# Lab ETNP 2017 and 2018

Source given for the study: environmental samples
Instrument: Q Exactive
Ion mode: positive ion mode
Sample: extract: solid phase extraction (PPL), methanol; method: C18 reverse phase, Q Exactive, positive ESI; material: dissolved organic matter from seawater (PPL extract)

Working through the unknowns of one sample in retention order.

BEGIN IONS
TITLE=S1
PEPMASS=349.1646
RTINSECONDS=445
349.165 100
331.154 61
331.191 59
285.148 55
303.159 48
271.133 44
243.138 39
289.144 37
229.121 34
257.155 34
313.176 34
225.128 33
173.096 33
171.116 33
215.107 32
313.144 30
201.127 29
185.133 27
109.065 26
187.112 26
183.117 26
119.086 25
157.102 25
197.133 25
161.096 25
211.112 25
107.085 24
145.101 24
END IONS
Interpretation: Likely formula C19H24O6 ([M+H]+, ion C19H25O6+). (p = 0.86).
Peak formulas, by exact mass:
349.165 = C19H25O6+ (precursor)
331.154 = C19H23O5+
313.144 = C19H21O4+
303.159 = C18H23O4+
289.144 = C17H21O4+
285.148 = C18H21O3+
271.133 = C17H19O3+
243.138 = C16H19O2+
225.128 = C16H17O+
215.107 = C14H15O2+
211.112 = C15H15O+
201.127 = C14H17O+
197.133 = C15H17+
187.112 = C13H15O+
185.133 = C14H17+
183.117 = C14H15+
173.096 = C12H13O+
171.116 = C13H15+
161.096 = C11H13O+
157.102 = C12H13+
145.101 = C11H13+
119.086 = C9H11+
109.065 = C7H9O+
107.085 = C8H11+

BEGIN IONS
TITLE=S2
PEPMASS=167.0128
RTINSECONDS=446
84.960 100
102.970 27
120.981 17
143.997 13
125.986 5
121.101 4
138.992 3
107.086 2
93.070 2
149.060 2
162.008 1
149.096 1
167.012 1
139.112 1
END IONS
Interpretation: Reads as inorganic or metal-containing ion. (p = 0.80)

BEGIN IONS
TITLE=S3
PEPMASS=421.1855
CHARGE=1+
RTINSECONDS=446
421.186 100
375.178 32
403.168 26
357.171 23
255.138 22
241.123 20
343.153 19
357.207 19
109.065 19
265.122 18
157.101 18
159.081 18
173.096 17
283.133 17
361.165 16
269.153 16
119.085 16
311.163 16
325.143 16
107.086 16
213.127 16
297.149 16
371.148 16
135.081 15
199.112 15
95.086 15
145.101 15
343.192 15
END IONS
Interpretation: Likely formula C22H28O8 ([M+H]+, ion C22H29O8+). (p = 0.83).
Peak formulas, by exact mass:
421.186 = C22H29O8+ (precursor)
361.165 = C20H25O6+
357.171 = C21H25O5+
343.153 = C20H23O5+
325.143 = C20H21O4+
311.163 = C20H23O3+
297.149 = C19H21O3+
283.133 = C18H19O3+
269.153 = C18H21O2+
255.138 = C17H19O2+
241.123 = C16H17O2+
213.127 = C15H17O+
199.112 = C14H15O+
173.096 = C12H13O+
159.081 = C11H11O+
157.101 = C12H13+
145.101 = C11H13+
135.081 = C9H11O+
119.085 = C9H11+
109.065 = C7H9O+
107.086 = C8H11+
95.086 = C7H11+

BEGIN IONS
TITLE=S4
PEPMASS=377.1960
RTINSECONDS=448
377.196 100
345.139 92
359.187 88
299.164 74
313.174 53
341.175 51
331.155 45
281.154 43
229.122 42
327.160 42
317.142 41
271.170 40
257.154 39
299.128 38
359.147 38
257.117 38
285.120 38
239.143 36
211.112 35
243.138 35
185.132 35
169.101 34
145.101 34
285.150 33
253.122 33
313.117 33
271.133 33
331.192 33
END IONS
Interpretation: The ion is C21H29O6+. Likely class: Prenol lipids. (p = 0.99).
Structure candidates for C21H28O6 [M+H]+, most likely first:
picrasin B, COC1=C(C)C2CC(=O)OC3CC4C(C)CC(O)C(=O)C4(C)C(C1=O)C32C 0.06
12alpha-Hydroxy-13,18-dehydroparain, C=C1C(O)C(O)C2C3(C)C(=O)C(OC)=CC(C)C3CC3OC(=O)CC1C32C 0.04
other 0.90
Peak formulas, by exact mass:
377.196 = C21H29O6+ (precursor)
359.187 = C21H27O5+
341.175 = C21H25O4+
331.192 = C20H27O4+
331.155 = C19H23O5+
327.160 = C20H23O4+
299.164 = C19H23O3+
299.128 = C18H19O4+
281.154 = C19H21O2+
271.170 = C18H23O2+
271.133 = C17H19O3+
257.154 = C17H21O2+
257.117 = C16H17O3+
243.138 = C16H19O2+
239.143 = C17H19O+
229.122 = C15H17O2+
211.112 = C15H15O+
185.132 = C14H17+
169.101 = C13H13+
145.101 = C11H13+

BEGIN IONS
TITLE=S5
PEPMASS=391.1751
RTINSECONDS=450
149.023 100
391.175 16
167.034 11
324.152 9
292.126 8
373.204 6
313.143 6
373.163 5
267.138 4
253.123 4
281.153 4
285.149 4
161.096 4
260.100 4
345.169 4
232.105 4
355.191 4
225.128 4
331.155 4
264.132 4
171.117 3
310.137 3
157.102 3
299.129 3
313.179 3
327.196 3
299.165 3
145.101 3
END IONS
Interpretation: Likely formula C21H26O7 ([M+H]+, ion C21H27O7+). (p = 0.79).
Peak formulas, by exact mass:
391.175 = C21H27O7+ (precursor)
313.143 = C19H21O4+
267.138 = C18H19O2+
167.034 = C8H7O4+
149.023 = C8H5O3+

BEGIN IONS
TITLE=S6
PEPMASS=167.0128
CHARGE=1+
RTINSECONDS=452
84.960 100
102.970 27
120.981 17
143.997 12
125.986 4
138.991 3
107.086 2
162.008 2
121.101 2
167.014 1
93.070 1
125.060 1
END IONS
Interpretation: Reads as inorganic or metal-containing ion. (p = 0.80)

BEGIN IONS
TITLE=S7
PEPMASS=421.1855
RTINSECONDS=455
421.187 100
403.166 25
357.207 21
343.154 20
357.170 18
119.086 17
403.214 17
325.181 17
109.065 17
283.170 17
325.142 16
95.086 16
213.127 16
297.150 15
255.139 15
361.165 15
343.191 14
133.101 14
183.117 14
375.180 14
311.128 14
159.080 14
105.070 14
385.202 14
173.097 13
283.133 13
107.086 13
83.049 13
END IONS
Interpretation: Best ion formula, uncertain: C22H29O8+. (p = 0.81).
Peak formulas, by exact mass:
421.187 = C22H29O8+ (precursor)
375.180 = C21H27O6+
361.165 = C20H25O6+
357.170 = C21H25O5+
343.191 = C21H27O4+
343.154 = C20H23O5+
325.181 = C21H25O3+
311.128 = C19H19O4+
297.150 = C19H21O3+
283.170 = C19H23O2+
283.133 = C18H19O3+
255.139 = C17H19O2+
213.127 = C15H17O+
183.117 = C14H15+
173.097 = C12H13O+
159.080 = C11H11O+
133.101 = C10H13+
119.086 = C9H11+
109.065 = C7H9O+
107.086 = C8H11+
105.070 = C8H9+
95.086 = C7H11+
83.049 = C5H7O+

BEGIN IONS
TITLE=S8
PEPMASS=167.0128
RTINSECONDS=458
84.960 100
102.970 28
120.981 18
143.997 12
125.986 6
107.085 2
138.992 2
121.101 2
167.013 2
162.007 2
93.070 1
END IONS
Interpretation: Reads as inorganic or metal-containing ion. (p = 0.80)

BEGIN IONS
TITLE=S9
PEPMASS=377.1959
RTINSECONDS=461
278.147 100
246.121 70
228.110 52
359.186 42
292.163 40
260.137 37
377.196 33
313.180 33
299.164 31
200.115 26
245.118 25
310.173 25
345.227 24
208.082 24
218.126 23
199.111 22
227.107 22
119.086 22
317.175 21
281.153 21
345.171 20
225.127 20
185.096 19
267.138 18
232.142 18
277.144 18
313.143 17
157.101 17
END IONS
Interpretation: Likely formula C21H28O6 ([M+H]+, ion C21H29O6+). (p = 0.81).
Peak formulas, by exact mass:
377.196 = C21H29O6+ (precursor)
359.186 = C21H27O5+
345.171 = C20H25O5+
317.175 = C19H25O4+
313.180 = C20H25O3+
313.143 = C19H21O4+
299.164 = C19H23O3+
281.153 = C19H21O2+
277.144 = C16H21O4+
267.138 = C18H19O2+
245.118 = C15H17O3+
227.107 = C15H15O2+
225.127 = C16H17O+
199.111 = C14H15O+
185.096 = C13H13O+
157.101 = C12H13+
119.086 = C9H11+

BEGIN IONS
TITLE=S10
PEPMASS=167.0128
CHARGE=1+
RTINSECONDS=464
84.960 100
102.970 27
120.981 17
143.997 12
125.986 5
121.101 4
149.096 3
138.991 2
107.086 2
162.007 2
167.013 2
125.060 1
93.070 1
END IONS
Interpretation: Reads as inorganic or metal-containing ion. (p = 0.80)

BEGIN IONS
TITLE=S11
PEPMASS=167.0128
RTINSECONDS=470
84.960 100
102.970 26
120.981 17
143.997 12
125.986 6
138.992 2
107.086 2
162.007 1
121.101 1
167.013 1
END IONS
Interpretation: Reads as inorganic or metal-containing ion. (p = 0.80)

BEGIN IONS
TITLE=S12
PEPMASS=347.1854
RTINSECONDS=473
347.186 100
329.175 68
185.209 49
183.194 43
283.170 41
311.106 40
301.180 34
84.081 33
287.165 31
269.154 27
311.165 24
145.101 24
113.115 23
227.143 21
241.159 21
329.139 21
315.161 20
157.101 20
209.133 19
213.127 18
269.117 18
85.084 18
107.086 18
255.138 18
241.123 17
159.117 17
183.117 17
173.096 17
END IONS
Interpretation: Losses from the precursor: H2O to 329.175, CH2O2 to 301.180, C2H4O2 to 287.165, CH2O2 + H2O to 283.170. Fragments with one fitting formula: 159.117 C12H15+, 157.101 C12H13+, 145.101 C11H13+, 107.086 C8H11+, 84.081 C5H10N+. Possible markers: 84.081 (lysine or pipecolate immonium). No formula scored well. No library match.

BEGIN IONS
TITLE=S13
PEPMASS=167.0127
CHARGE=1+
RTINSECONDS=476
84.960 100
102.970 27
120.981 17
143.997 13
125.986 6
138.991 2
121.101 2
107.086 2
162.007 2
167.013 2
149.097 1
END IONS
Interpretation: Reads as inorganic or metal-containing ion. (p = 0.80)

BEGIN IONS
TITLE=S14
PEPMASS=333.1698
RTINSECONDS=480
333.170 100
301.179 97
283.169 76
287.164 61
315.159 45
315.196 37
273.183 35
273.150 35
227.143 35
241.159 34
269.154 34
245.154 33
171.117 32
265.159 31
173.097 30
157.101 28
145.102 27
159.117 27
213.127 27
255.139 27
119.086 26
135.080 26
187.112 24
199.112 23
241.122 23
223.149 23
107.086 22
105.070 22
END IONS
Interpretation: The ion is C19H25O5+. (p = 1.00).
Peak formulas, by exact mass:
333.170 = C19H25O5+ (precursor)
315.159 = C19H23O4+
287.164 = C18H23O3+
269.154 = C18H21O2+
255.139 = C17H19O2+
245.154 = C16H21O2+
241.159 = C17H21O+
241.122 = C16H17O2+
227.143 = C16H19O+
223.149 = C17H19+
213.127 = C15H17O+
199.112 = C14H15O+
187.112 = C13H15O+
173.097 = C12H13O+
171.117 = C13H15+
159.117 = C12H15+
157.101 = C12H13+
145.102 = C11H13+
135.080 = C9H11O+
119.086 = C9H11+
107.086 = C8H11+
105.070 = C8H9+

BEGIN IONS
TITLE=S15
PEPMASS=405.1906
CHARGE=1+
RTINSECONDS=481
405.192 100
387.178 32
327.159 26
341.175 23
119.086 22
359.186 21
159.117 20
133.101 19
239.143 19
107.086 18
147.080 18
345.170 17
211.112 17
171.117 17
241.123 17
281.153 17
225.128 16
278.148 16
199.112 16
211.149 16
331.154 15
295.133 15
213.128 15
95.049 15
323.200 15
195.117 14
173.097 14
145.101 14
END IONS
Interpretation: Likely formula C22H28O7 ([M+H]+, ion C22H29O7+). (p = 0.83).
Peak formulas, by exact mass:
405.192 = C22H29O7+ (precursor)
359.186 = C21H27O5+
345.170 = C20H25O5+
341.175 = C21H25O4+
331.154 = C19H23O5+
327.159 = C20H23O4+
295.133 = C19H19O3+
281.153 = C19H21O2+
241.123 = C16H17O2+
239.143 = C17H19O+
225.128 = C16H17O+
213.128 = C15H17O+
211.149 = C16H19+
211.112 = C15H15O+
199.112 = C14H15O+
195.117 = C15H15+
173.097 = C12H13O+
171.117 = C13H15+
159.117 = C12H15+
147.080 = C10H11O+
145.101 = C11H13+
133.101 = C10H13+
119.086 = C9H11+
107.086 = C8H11+
95.049 = C6H7O+

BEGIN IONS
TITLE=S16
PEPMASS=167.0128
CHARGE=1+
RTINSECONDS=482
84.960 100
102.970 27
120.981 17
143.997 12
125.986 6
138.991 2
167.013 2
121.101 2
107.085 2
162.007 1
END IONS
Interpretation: Reads as inorganic or metal-containing ion. (p = 0.80)

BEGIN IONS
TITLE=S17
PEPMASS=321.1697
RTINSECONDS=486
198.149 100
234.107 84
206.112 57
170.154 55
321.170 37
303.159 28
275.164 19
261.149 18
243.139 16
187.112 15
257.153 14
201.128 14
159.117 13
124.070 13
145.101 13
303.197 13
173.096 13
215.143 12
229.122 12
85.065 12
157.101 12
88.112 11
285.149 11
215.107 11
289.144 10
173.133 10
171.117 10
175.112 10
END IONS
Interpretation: The ion is C18H25O5+. This scan alone may not settle the call.

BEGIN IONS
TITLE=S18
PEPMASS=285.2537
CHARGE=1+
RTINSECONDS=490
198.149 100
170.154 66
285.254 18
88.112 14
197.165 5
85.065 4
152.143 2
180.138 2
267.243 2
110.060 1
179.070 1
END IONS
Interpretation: [M+H]+ of C16H32N2O2; best candidate, uncertain: N,N'-dipentylhexanediamide, CCCCCNC(=O)CCCCC(=O)NCCCCC. Likely class: Fatty Acyls. (p = 0.59).
Structure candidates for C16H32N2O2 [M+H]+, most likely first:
N,N'-dipentylhexanediamide, CCCCCNC(=O)CCCCC(=O)NCCCCC 0.59
N,N'-bis(3-methylbutyl)hexanediamide, CC(C)CCNC(=O)CCCCC(=O)NCCC(C)C 0.06
other 0.35
Peak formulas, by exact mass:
285.254 = C16H33N2O2+ (precursor)
198.149 = C11H20NO2+
197.165 = C11H21N2O+
170.154 = C10H20NO+
88.112 = C5H14N+
85.065 = C5H9O+

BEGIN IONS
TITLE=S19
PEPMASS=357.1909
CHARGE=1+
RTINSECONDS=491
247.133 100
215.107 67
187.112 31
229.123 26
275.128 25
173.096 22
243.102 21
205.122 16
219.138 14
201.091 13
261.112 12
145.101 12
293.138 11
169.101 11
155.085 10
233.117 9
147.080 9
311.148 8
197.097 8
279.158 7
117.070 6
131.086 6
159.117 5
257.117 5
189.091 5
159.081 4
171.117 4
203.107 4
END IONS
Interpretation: Likely formula C18H28O7 ([M+H]+, ion C18H29O7+). (p = 0.85).
Peak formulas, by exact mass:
311.148 = C16H23O6+
279.158 = C16H23O4+
275.128 = C16H19O4+
261.112 = C15H17O4+
257.117 = C16H17O3+
247.133 = C15H19O3+
243.102 = C15H15O3+
229.123 = C15H17O2+
219.138 = C14H19O2+
205.122 = C13H17O2+
189.091 = C12H13O2+
187.112 = C13H15O+
173.096 = C12H13O+
171.117 = C13H15+
169.101 = C13H13+
159.117 = C12H15+
159.081 = C11H11O+
155.085 = C12H11+
147.080 = C10H11O+
145.101 = C11H13+
131.086 = C10H11+
117.070 = C9H9+
